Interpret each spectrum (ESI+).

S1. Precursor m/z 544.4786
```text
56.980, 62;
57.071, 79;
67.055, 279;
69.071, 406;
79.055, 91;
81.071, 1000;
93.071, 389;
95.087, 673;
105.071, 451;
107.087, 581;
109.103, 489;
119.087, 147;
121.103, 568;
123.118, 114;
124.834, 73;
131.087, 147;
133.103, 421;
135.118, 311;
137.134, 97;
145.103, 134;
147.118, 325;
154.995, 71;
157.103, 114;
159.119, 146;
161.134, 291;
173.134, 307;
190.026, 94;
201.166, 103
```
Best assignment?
Small ions: 137.134 C10H17+, 109.103 C8H13+, 107.087 C8H11+, 95.087 C7H11+, 93.071 C7H9+, 81.071 C6H9+, 79.055 C6H7+, 69.071 C5H9+, 67.055 C5H7+, 57.071 C4H9+. Elutes at 8.4 min.

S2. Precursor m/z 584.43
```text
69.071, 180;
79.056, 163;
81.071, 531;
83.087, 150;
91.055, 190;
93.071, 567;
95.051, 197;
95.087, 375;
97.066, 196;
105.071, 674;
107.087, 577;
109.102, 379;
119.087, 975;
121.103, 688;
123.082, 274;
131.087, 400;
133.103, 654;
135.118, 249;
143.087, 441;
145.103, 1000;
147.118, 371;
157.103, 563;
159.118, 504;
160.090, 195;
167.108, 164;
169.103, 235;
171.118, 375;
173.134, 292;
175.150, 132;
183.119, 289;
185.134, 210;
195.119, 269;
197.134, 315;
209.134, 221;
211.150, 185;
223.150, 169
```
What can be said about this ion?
Small ions: 109.102 C8H13+, 107.087 C8H11+, 95.087 C7H11+, 93.071 C7H9+, 83.087 C6H11+, 81.071 C6H9+, 79.056 C6H7+, 69.071 C5H9+. Elutes at 8.4 min.

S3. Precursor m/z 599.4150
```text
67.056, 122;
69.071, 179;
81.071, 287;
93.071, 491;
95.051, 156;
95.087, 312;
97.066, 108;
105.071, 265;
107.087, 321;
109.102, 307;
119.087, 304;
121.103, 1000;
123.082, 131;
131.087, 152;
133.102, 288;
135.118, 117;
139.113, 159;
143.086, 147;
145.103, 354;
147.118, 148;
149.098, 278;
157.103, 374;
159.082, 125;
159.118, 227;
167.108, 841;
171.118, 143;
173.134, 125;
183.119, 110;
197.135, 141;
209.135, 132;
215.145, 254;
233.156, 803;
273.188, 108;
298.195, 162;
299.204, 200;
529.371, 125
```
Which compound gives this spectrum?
Small ions: 143.086 C11H11+, 109.102 C8H13+, 107.087 C8H11+, 95.087 C7H11+, 93.071 C7H9+, 81.071 C6H9+, 69.071 C5H9+, 67.056 C5H7+. Elutes at 8.4 min.

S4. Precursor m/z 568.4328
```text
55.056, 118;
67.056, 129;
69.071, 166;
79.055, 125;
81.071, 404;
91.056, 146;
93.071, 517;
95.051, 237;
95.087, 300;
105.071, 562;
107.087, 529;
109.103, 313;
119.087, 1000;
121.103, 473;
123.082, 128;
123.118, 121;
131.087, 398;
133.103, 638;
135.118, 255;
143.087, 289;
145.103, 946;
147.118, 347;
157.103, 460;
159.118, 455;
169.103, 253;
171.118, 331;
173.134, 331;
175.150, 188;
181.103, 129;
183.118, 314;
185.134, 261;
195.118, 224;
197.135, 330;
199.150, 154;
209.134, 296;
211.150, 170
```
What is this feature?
Small ions: 123.082 C8H11O+, 109.103 C8H13+, 107.087 C8H11+, 95.087 C7H11+, 93.071 C7H9+, 81.071 C6H9+, 79.055 C6H7+, 69.071 C5H9+, 67.056 C5H7+, 55.056 C4H7+. Elutes at 8.4 min.

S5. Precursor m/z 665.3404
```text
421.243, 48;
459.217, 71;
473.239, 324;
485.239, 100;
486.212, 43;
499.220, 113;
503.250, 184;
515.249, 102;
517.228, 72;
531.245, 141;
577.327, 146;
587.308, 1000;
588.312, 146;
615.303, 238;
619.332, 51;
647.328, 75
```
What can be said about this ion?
Unknown. Elutes at 8.4 min.

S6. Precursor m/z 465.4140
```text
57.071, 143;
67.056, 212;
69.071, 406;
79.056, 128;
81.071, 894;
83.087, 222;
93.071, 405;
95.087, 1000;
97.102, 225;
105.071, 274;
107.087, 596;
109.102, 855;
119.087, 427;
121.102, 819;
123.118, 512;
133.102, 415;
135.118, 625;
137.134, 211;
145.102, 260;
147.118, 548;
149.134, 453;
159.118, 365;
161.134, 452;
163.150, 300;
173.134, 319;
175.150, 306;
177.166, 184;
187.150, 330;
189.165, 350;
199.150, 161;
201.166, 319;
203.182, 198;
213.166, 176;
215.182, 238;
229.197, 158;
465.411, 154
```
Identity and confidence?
Small ions: 163.150 C12H19+, 149.134 C11H17+, 137.134 C10H17+, 109.102 C8H13+, 107.087 C8H11+, 97.102 C7H13+, 95.087 C7H11+, 93.071 C7H9+, 83.087 C6H11+, 81.071 C6H9+, 79.056 C6H7+, 69.071 C5H9+, 67.056 C5H7+, 57.071 C4H9+. Elutes at 8.4 min.

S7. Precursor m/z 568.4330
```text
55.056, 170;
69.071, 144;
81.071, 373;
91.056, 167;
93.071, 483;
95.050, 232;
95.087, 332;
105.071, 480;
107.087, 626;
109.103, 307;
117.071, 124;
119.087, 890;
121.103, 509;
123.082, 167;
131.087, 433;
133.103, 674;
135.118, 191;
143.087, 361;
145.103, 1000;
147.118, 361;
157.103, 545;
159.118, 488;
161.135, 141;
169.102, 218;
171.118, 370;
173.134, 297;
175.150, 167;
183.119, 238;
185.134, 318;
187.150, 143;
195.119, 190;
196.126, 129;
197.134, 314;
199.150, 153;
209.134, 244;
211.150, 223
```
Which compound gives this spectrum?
Small ions: 109.103 C8H13+, 107.087 C8H11+, 95.087 C7H11+, 93.071 C7H9+, 81.071 C6H9+, 69.071 C5H9+, 55.056 C4H7+. Elutes at 8.5 min.

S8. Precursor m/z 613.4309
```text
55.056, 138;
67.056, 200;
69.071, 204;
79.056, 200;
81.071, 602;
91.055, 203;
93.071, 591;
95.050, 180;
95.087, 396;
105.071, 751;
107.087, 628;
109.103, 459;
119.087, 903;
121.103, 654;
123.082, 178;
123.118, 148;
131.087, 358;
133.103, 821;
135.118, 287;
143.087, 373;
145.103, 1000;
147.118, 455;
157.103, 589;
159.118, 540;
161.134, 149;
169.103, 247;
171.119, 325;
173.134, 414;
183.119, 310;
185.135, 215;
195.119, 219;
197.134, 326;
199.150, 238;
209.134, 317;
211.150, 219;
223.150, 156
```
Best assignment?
Small ions: 109.103 C8H13+, 107.087 C8H11+, 95.087 C7H11+, 93.071 C7H9+, 81.071 C6H9+, 79.056 C6H7+, 69.071 C5H9+, 67.056 C5H7+, 55.056 C4H7+. Elutes at 8.4 min.

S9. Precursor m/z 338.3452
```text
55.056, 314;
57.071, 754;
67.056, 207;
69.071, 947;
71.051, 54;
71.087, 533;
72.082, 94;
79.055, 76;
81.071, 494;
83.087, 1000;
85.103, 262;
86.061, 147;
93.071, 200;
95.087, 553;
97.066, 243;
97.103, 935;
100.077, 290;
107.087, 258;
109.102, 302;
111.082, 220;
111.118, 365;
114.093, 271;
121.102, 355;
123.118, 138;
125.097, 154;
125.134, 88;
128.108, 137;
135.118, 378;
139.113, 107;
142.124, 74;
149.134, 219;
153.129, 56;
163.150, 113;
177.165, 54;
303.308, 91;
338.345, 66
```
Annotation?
Small ions: 125.134 C9H17+, 111.118 C8H15+, 109.102 C8H13+, 107.087 C8H11+, 97.103 C7H13+, 95.087 C7H11+, 93.071 C7H9+, 86.061 C4H8NO+, 85.103 C6H13+, 83.087 C6H11+, 81.071 C6H9+, 79.055 C6H7+, 72.082 C4H10N+, 71.087 C5H11+, 69.071 C5H9+, 67.056 C5H7+, 57.071 C4H9+, 55.056 C4H7+. Elutes at 8.4 min.

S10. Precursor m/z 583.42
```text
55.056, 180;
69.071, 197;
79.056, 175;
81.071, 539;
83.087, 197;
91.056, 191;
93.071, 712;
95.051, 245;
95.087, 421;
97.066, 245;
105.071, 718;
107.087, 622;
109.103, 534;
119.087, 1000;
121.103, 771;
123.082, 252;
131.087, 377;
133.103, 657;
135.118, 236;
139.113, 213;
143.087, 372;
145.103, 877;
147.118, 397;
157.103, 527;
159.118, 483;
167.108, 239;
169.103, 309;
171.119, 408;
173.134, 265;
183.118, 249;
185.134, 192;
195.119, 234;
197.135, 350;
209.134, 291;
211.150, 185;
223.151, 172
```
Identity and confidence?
Small ions: 109.103 C8H13+, 107.087 C8H11+, 95.087 C7H11+, 93.071 C7H9+, 83.087 C6H11+, 81.071 C6H9+, 79.056 C6H7+, 69.071 C5H9+, 55.056 C4H7+. Elutes at 8.4 min.

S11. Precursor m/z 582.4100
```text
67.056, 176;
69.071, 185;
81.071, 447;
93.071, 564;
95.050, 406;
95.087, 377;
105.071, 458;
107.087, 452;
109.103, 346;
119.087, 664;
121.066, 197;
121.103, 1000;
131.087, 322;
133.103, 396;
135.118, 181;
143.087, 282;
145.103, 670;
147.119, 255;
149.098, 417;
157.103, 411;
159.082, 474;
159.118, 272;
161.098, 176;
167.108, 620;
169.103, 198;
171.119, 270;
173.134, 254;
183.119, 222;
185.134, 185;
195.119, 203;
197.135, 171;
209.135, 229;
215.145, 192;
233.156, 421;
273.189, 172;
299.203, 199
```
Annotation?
Small ions: 109.103 C8H13+, 107.087 C8H11+, 95.087 C7H11+, 93.071 C7H9+, 81.071 C6H9+, 69.071 C5H9+, 67.056 C5H7+. Elutes at 8.4 min.

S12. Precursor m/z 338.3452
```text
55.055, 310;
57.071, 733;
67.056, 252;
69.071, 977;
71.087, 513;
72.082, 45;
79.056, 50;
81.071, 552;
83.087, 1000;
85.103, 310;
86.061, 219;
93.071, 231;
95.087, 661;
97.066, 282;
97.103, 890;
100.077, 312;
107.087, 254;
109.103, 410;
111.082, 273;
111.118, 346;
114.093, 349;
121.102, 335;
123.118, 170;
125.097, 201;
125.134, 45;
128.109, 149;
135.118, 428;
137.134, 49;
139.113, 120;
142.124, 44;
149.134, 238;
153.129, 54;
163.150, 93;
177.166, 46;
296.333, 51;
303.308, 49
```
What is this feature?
Small ions: 153.129 C10H17O+, 128.109 C7H14NO+, 111.118 C8H15+, 109.103 C8H13+, 107.087 C8H11+, 97.103 C7H13+, 95.087 C7H11+, 93.071 C7H9+, 86.061 C4H8NO+, 85.103 C6H13+, 83.087 C6H11+, 81.071 C6H9+, 79.056 C6H7+, 71.087 C5H11+, 69.071 C5H9+, 67.056 C5H7+, 57.071 C4H9+, 55.055 C4H7+. Elutes at 8.4 min.

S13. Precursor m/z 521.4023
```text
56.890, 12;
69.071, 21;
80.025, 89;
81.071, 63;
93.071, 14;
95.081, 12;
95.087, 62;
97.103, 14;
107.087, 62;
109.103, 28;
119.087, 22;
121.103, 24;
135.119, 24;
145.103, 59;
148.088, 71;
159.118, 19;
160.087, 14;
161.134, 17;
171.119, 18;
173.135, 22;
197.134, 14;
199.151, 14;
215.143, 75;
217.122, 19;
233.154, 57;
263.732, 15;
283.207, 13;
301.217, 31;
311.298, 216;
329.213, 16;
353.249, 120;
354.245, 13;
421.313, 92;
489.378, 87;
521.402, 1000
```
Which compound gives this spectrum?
Small ions: 109.103 C8H13+, 107.087 C8H11+, 97.103 C7H13+, 95.087 C7H11+, 93.071 C7H9+, 81.071 C6H9+, 69.071 C5H9+. Elutes at 8.4 min.

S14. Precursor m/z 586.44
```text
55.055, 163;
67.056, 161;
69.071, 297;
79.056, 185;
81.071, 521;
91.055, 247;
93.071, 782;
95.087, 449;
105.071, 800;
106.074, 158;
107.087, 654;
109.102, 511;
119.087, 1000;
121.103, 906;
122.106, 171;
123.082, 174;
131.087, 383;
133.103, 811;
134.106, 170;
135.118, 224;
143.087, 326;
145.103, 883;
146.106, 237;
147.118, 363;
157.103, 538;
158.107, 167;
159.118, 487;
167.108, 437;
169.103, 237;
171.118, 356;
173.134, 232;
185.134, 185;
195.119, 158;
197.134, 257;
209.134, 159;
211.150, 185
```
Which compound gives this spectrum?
Small ions: 109.102 C8H13+, 107.087 C8H11+, 95.087 C7H11+, 93.071 C7H9+, 81.071 C6H9+, 79.056 C6H7+, 69.071 C5H9+, 67.056 C5H7+, 55.055 C4H7+. Elutes at 8.4 min.

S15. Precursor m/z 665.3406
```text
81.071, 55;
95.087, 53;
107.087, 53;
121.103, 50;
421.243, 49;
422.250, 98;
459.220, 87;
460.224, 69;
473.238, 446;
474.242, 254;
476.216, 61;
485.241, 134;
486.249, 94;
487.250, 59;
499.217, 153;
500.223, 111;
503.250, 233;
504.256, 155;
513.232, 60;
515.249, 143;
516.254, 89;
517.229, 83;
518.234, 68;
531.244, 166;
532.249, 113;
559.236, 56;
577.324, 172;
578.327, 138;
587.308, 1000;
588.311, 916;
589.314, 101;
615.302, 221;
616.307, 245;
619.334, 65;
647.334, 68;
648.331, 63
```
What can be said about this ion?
Small ions: 107.087 C8H11+, 95.087 C7H11+, 81.071 C6H9+. Elutes at 8.4 min.

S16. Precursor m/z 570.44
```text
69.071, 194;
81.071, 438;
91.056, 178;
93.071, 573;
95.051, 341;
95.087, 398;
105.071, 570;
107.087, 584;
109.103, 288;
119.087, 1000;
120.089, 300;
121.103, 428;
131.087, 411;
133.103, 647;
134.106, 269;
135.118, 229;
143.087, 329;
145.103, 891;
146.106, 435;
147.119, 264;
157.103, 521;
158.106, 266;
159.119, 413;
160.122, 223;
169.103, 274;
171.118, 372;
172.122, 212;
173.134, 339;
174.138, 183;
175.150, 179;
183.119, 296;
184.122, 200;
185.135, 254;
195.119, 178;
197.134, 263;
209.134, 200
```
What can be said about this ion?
Small ions: 109.103 C8H13+, 107.087 C8H11+, 95.087 C7H11+, 93.071 C7H9+, 81.071 C6H9+, 69.071 C5H9+. Elutes at 8.4 min.

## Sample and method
Species: Euphorbiaceae
Acquired on: Q-Exactive Plus
Preparation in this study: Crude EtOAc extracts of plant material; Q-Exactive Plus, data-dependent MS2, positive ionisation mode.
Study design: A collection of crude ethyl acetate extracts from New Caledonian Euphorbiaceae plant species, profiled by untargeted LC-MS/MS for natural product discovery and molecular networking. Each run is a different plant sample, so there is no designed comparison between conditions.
This injection: material: plant crude extract; setting: New Caledonia; extract: ethyl acetate; method: Q-Exactive Plus, ddMS2, positive mode
Study: New Caledonian Euphorbiaceae part1
Keywords: euphorbiaceae, new-caledonia
